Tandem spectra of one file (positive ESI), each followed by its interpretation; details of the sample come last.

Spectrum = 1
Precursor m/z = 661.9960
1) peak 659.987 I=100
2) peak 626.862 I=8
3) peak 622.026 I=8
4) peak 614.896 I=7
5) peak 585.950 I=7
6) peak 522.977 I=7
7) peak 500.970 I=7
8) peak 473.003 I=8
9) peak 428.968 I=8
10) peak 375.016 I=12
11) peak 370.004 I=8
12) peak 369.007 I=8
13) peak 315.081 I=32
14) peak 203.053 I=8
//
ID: Likely inorganic or metal-containing ion. Elutes at 0.5 min.

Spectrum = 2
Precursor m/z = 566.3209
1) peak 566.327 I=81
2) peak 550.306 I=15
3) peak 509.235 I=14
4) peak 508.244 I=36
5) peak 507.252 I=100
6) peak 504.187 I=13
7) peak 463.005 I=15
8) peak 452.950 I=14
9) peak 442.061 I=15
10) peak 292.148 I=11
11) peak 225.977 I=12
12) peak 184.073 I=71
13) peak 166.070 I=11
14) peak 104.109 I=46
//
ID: Tentatively the lipid LPC 20:4 (C28H50NO7P, [M+Na]+). Elutes at 4.2 min.
Peak formulas, by exact mass: 566.327: C28H50NNaO7P+ (precursor); 550.306: C28H48NaO7P+•; 508.244: C24H40NNaO7P+ (loss of C4H10); 507.252: C25H41NaO7P+ (loss of C3H9N); 184.073: C9H12O4+•

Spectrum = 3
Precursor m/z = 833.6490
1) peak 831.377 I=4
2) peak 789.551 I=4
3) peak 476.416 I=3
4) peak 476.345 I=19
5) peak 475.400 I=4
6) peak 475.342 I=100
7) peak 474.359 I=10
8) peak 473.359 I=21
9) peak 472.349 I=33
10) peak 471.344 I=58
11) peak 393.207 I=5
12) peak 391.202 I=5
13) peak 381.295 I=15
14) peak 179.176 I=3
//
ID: Tentative composition C47H91N2NaO6P+. This ion alone may not settle the call. Elutes at 5.5 min.

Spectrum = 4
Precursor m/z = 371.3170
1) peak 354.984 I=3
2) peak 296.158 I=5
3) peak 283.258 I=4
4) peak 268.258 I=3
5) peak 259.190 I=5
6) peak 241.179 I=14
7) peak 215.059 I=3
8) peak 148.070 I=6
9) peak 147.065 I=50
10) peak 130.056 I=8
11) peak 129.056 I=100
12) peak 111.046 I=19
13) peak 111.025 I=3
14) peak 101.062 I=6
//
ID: Likely formula C22H42O4 ([M+H]+, ion C22H43O4+). This ion alone may not settle the call. Elutes at 5.9 min.
Peak formulas, by exact mass: 259.190: C14H27O4+; 147.065: C6H11O4+; 129.056: C6H9O3+

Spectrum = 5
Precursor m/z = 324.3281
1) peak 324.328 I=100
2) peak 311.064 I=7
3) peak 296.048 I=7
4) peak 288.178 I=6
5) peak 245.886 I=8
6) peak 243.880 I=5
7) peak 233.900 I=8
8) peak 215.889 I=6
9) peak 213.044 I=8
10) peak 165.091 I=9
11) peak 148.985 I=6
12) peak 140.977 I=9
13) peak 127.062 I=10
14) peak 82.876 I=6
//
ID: Tentative composition C21H42NO+. May be an in-source fragment. Elutes at 6.0 min.

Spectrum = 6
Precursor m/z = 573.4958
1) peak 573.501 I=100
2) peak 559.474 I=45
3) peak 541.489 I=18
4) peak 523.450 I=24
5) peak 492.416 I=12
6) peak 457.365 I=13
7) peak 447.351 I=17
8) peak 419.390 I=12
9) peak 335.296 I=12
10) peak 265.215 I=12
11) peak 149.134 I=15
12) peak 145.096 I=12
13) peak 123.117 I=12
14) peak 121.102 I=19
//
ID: By mass alone: 123.117 C9H15+, 121.102 C9H13+. Formula: undetermined. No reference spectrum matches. Elutes at 6.1 min.

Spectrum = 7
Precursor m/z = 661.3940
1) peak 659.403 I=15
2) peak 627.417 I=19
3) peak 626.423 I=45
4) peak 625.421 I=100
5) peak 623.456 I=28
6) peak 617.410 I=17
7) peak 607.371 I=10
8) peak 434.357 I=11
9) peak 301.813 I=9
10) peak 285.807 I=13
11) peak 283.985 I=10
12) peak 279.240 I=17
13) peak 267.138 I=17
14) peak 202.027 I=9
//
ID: Mass differences fit HCl to 625.421. Formula: undetermined. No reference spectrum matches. Elutes at 6.2 min.

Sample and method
Species: Homo sapiens
MS platform: maXis
Dataset: DrugMetabolism
Repository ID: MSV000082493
